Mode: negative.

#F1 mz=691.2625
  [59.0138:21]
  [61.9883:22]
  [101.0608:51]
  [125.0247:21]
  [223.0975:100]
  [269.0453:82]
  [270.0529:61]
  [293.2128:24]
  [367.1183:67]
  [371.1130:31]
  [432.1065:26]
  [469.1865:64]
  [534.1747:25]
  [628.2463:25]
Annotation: Ranked ion formulas (unconfirmed): C35H39N4O11- (100% of fragment height). Small ions: 125.0247 C6H5O3-, 101.0608 C5H9O2-, 59.0138 C2H3O2-. Collision energy 27.5.

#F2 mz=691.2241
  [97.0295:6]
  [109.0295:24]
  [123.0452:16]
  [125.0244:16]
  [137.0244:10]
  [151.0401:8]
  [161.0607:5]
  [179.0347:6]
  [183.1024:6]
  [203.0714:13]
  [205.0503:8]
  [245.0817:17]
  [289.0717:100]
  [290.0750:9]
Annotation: Small ions: 151.0401 C8H7O3-, 125.0244 C6H5O3-, 123.0452 C7H7O2-, 109.0295 C6H5O2-, 97.0295 C5H5O2-. Collision energy 27.5.

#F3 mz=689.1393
  [61.9884:11]
  [123.0453:11] C7H7O2-
  [125.0246:12] C6H5O3-
  [137.0609:11] C8H9O2-
  [167.0350:54] C8H7O4-
  [179.0350:14] C9H7O4-
  [209.0455:79] C10H9O5-
  [211.0071:23] C9H7O4S-
  [239.0022:46] C10H7O5S-
  [239.0558:29] C11H11O6-
  [329.0879:26] C14H17O9-
  [359.0440:100] C14H15O9S-
  [569.0978:12] C24H25O14S-
  [689.1407:12] C28H33O18S- precursor
Annotation: Tentative composition C28H33O18S-. (p = 0.59). Collision energy 27.5.

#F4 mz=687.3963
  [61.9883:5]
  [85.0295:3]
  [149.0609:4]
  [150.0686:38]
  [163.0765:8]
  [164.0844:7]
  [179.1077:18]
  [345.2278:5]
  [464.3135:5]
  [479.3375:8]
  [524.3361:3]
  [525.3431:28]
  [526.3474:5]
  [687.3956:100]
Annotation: Precursor loses C6H10O5 to 525.3431. Small ions: 85.0295 C4H5O2-. Collision energy 27.5.

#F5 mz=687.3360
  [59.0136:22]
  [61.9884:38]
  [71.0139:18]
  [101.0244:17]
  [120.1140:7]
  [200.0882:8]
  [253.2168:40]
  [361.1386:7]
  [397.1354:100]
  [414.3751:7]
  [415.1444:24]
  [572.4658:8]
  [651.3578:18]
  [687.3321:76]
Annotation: Small ions: 101.0244 C4H5O3-, 71.0139 C3H3O2-, 59.0136 C2H3O2-. Collision energy 27.5.

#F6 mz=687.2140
  [123.0452:21] C7H7O2-
  [167.0349:100] C8H7O4-
  [168.0382:4]
  [329.0875:18]
Annotation: Tentative composition C30H39O18-. (p = 0.72). Collision energy 27.5.
Possible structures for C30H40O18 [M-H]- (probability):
C=CC1C(OC2OC(CO)C(O)C(O)C2O)OC=C(C(=O)O)C1CCOC(=O)c1ccc(OC2OC(CO)C(O)C(O)C2O)c(OC)c1: 0.32
other: 0.68

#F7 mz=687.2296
  [123.0452:36] C7H7O2-
  [146.0373:28] C9H6O2-•
  [150.0323:25] C8H6O3-•
  [152.0113:24] C7H4O4-•
  [164.0480:23] C9H8O3-•
  [165.0556:30] C9H9O3-
  [167.0348:100] C8H7O4-
  [179.0713:23] C10H11O3-
  [209.0454:73] C10H9O5-
  [269.0662:29]
  [311.0772:67] C14H15O8-
  [507.1496:23]
  [669.2177:21]
  [687.2281:52] C34H39O15- precursor
Annotation: Tentatively COc1cc(C(=O)OCC2OC(Oc3ccc(C(O)C(CO)Oc4ccc(C=CCO)cc4OC)cc3OC)C(O)C(O)C2O)ccc1O or a related isomer (C34H40O15, [M-H]-). (p = 0.51). Collision energy 27.5.
Possible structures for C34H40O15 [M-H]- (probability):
COc1cc(C(=O)OCC2OC(Oc3ccc(C(O)C(CO)Oc4ccc(C=CCO)cc4OC)cc3OC)C(O)C(O)C2O)ccc1O: 0.33
COc1cc(C(=O)OCC2OC(Oc3ccc(CC4(O)COC(c5ccc(O)c(OC)c5)C4CO)cc3OC)C(O)C(O)C2O)ccc1O (in silico): 0.03
other: 0.64

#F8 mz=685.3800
  [59.0137:2] C2H3O2-
  [61.9882:2]
  [150.0685:32] C9H10O2-•
  [163.0762:5] C10H11O2-
  [164.0841:5] C10H12O2-•
  [178.0997:2]
  [179.1077:17] C11H15O2-
  [343.2126:4] C18H31O6-
  [462.2970:2]
  [477.3221:7] C28H45O6-
  [522.3204:2]
  [523.3273:23] C29H47O8-
  [524.3336:4]
  [685.3801:100] C35H57O13- precursor
Annotation: Tentative composition C35H57O13-. (p = 0.81). Collision energy 27.5.

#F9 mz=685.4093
  [61.9883:57]
  [78.9592:24] O3P-
  [94.8780:19]
  [152.9951:26]
  [255.2333:36] C16H31O2-
  [279.2331:100] C18H31O2-
  [357.6956:19]
Annotation: Tentative composition C36H62O10P-. (p = 0.57). Collision energy 27.5.

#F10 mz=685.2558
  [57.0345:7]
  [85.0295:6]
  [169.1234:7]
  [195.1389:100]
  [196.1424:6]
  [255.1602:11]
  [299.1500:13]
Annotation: Small ions: 169.1234 C10H17O2-, 85.0295 C4H5O2-, 57.0345 C3H5O-. Collision energy 27.5.

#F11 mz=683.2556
  [59.0138:23] C2H3O2-
  [61.9884:27]
  [71.0138:23] C3H3O2-
  [85.0295:34] C4H5O2-
  [89.0244:12] C3H5O3-
  [149.0245:32] C8H5O3-
  [161.0244:51] C9H5O3-
  [164.0480:20] C9H8O3-•
  [191.0560:100] C7H11O6-
  [208.0377:17] C10H8O5-•
  [223.0612:69] C11H11O5-
  [345.1555:42] C16H25O8-
  [491.1922:25] C25H31O10-
  [683.2556:57] C32H43O16- precursor
Annotation: Tentative composition C32H43O16-. (p = 0.88). Collision energy 27.5.

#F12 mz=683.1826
  [81.0346:4] C5H5O-
  [95.0504:7] C6H7O-
  [123.0453:10] C7H7O2-
  [125.0246:11] C6H5O3-
  [137.0608:9] C8H9O2-
  [167.0350:34] C8H7O4-
  [179.0349:7] C9H7O4-
  [191.0562:12] C7H11O6-
  [209.0455:100] C10H9O5-
  [210.0489:5]
  [239.0560:20] C11H11O6-
  [329.0877:52] C14H17O9-
Annotation: Ion C30H35O18-, likely [M-H]- of C30H36O18; structure open. (p = 0.88). Collision energy 27.5.

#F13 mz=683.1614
  [59.0138:37] C2H3O2-
  [72.9930:4] C2HO3-
  [117.0344:5] C8H5O-
  [119.0500:5] C8H7O-
  [147.0452:100] C9H7O2-
  [148.0489:5]
  [165.0557:90] C9H9O3-
  [166.0591:4]
  [207.0661:62] C11H11O4-
  [283.0612:25] C16H11O5-
  [311.0561:49] C17H11O6-
  [341.0661:6]
  [431.0981:63] C21H19O10-
  [432.1016:8]
Annotation: Tentative composition C33H31O16-. (p = 0.81). Collision energy 27.5.

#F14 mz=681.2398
  [59.0138:18] C2H3O2-
  [71.0139:28] C3H3O2-
  [85.0296:17] C4H5O2-
  [89.0244:15] C3H5O3-
  [93.0346:18] C6H5O-
  [101.0244:21] C4H5O3-
  [135.0453:100] C8H7O2-
  [161.0455:22] C6H9O5-
  [173.0455:49] C7H9O5-
  [179.0350:94] C9H7O4-
  [237.1497:23] C14H21O3-
  [369.0977:24] C20H17O7-
  [507.1878:28] C25H31O11-
  [681.2418:34] C32H41O16- precursor
Annotation: Tentative composition C32H41O16-. (p = 0.83). Collision energy 27.5.

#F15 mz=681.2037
  [105.0347:12] C7H5O-
  [133.0296:81] C8H5O2-
  [134.0378:20] C8H6O2-•
  [135.0453:30] C8H7O2-
  [137.0245:14] C7H5O3-
  [161.0242:6] C9H5O3-
  [177.0192:37] C9H5O4-
  [178.0270:37] C9H6O4-•
  [179.0349:26] C9H7O4-
  [193.0505:30] C10H9O4-
  [309.0607:7]
  [369.0976:100]
  [370.1014:9]
  [681.2031:30] C31H37O17- precursor
Annotation: Ion C31H37O17-, likely [M-H]- of C31H38O17; structure open. (p = 0.99). Collision energy 27.5.

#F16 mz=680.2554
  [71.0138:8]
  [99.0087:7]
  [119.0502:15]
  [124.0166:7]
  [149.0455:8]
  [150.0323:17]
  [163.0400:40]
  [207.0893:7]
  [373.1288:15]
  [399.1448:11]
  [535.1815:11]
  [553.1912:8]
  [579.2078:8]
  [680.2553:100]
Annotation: Small ions: 99.0087 C4H3O3-, 71.0138 C3H3O2-. Collision energy 27.5.

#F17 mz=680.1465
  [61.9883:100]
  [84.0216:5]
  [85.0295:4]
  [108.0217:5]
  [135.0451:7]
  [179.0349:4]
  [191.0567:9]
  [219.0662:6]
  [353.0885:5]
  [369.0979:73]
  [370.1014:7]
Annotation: Ranked ion formulas (unconfirmed): C29H30NO18- (97% of fragment height). If C29H30NO18-: fragment formulas: 369.0979 C20H17O7-, 353.0885 C16H17O9-, 219.0662 C12H11O4-, 191.0567 C7H11O6-, 179.0349 C9H7O4-, 135.0451 C8H7O2-, 85.0295 C4H5O2-. Collision energy 27.5.

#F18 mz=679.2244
  [57.0345:21] C3H5O-
  [59.0138:25] C2H3O2-
  [109.0658:16] C7H9O-
  [135.0816:22] C9H11O-
  [137.0972:15] C9H13O-
  [167.1076:11] C10H15O2-
  [173.0455:16] C7H9O5-
  [177.0920:28] C11H13O2-
  [191.0560:13] C7H11O6-
  [193.1232:100] C12H17O2-
  [211.1338:45] C12H19O3-
  [235.1337:26] C14H19O3-
  [253.1442:21]
  [297.1339:13]
Annotation: Tentative composition C32H39O16-. (p = 0.82). Collision energy 27.5.

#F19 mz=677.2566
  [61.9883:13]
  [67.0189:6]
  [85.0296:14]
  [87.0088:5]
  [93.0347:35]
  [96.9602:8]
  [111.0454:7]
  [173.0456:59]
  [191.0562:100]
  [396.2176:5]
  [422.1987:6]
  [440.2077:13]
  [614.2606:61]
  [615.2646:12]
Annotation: Ranked ion formulas (unconfirmed): C32H41N2O14- (89% of fragment height). Small ions: 111.0454 C6H7O2-, 93.0347 C6H5O-, 85.0296 C4H5O2-, 67.0189 C4H3O-. Often a marker: 93.0347 (phenolate); isomers are possible. Collision energy 27.5.

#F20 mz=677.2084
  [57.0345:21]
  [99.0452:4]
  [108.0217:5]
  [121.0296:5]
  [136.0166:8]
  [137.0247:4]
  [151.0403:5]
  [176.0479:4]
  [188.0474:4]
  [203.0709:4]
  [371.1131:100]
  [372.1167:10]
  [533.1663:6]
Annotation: Ion C32H37O16-, likely [M-H]- of C32H38O16; structure open. Collision energy 27.5.

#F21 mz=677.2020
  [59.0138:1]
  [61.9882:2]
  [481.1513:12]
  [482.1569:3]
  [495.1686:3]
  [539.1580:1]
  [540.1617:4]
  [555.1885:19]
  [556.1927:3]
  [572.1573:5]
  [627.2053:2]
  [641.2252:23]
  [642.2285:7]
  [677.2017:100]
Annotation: Precursor loses HCl to 641.2252. Small ions: 59.0138 C2H3O2-. Collision energy 27.5.

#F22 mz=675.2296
  [57.0339:33] C3H5O-
  [59.0132:13] C2H3O2-
  [99.0452:39] C5H7O2-
  [101.0244:8] C4H5O3-
  [108.0217:10]
  [121.0295:10] C7H5O2-
  [125.0245:31] C6H5O3-
  [137.0245:8] C7H5O3-
  [152.0115:8]
  [219.0661:9] C12H11O4-
  [355.0820:53] C19H15O7-
  [356.0894:36]
  [369.0976:100]
  [370.1012:11]
Annotation: Tentative composition C33H39O15-. (p = 0.89). Collision energy 27.5.

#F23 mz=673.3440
  [83.0502:5] C5H7O-
  [209.1182:100] C12H17O3-
  [210.1215:7]
  [227.1289:16] C12H19O4-
  [253.0927:6] C9H17O8-
Annotation: Probably MGDG 24:4;O4, C33H54O14, as [M-H]-. (p = 0.75). Collision energy 27.5.

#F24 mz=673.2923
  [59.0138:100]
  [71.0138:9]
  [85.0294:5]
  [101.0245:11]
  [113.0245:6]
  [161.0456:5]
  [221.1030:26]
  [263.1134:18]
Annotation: Ranked ion formulas (unconfirmed): C28H49O18- (94% of fragment height); C41H41N2O7- (91% of fragment height). If C28H49O18-: main product ions: 263.1134 C11H19O7-, 221.1030 C9H17O6-, 161.0456 C6H9O5-, 113.0245 C5H5O3-, 101.0245 C4H5O3-, 85.0294 C4H5O2-, 71.0138 C3H3O2-, 59.0138 C2H3O2-. Collision energy 27.5.

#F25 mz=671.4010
  [59.0137:4] C2H3O2-
  [61.9883:4]
  [149.0606:5] C9H9O2-
  [150.0686:39] C9H10O2-•
  [163.0764:10] C10H11O2-
  [164.0842:4] C10H12O2-•
  [179.1077:11] C11H15O2-
  [191.0561:4] C7H11O6-
  [329.2326:5]
  [448.3202:7] C27H44O5-•
  [463.3425:10] C28H47O5-
  [509.3481:26] C29H49O7-
  [510.3521:4]
  [671.4015:100] C35H59O12- precursor
Annotation: Ion C35H59O12-, likely [M-H]- of C35H60O12; structure open. Likely class: Prenol lipids. (p = 0.88). Collision energy 27.5.

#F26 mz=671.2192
  [85.0295:5] C4H5O2-
  [191.0560:100] C7H11O6-
  [337.0927:25] C16H17O8-
Annotation: Tentative composition C30H39O17-. (p = 0.66). Collision energy 27.5.

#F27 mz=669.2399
  [57.0345:20] C3H5O-
  [83.0502:18] C5H7O-
  [87.0451:57] C4H7O2-
  [97.0658:12] C6H9O-
  [113.0609:8] C6H9O2-
  [137.0972:14] C9H13O-
  [153.0922:10] C9H13O2-
  [165.1281:5] C11H17O-
  [181.0506:12] C9H9O4-
  [195.1390:26] C12H19O2-
  [237.1495:100] C14H21O3-
  [238.1529:7]
  [239.1288:7] C13H19O4-
  [281.1394:27] C15H21O5-
Annotation: Tentative composition C31H41O16-. (p = 0.80). Collision energy 27.5.

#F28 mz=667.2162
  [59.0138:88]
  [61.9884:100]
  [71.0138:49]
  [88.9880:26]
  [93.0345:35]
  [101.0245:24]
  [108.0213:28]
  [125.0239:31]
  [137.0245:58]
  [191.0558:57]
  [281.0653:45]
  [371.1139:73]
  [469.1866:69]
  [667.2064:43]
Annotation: Small ions: 101.0245 C4H5O3-, 93.0345 C6H5O-, 71.0138 C3H3O2-, 59.0138 C2H3O2-. Often a marker: 93.0345 (phenolate); isomers are possible. Collision energy 27.5.

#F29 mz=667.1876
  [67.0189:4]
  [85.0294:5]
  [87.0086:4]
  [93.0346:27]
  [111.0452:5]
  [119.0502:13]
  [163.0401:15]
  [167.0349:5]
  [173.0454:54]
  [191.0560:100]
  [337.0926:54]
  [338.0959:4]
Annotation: Ranked ion formulas (unconfirmed): C30H35O17- (97% of fragment height). The first would be C30H36O17 as [M-H]-. If C30H35O17-: assigned ions: 337.0926 C16H17O8-, 191.0560 C7H11O6-, 173.0454 C7H9O5-, 167.0349 C8H7O4-, 163.0401 C9H7O3-, 119.0502 C8H7O-, 111.0452 C6H7O2-, 93.0346 C6H5O-, 87.0086 C3H3O3-, 85.0294 C4H5O2-, 67.0189 C4H3O-. Collision energy 27.5.

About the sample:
Species named by the depositors: Zanthoxylum armatum
Mass spectrometer: Q Exactive
Study: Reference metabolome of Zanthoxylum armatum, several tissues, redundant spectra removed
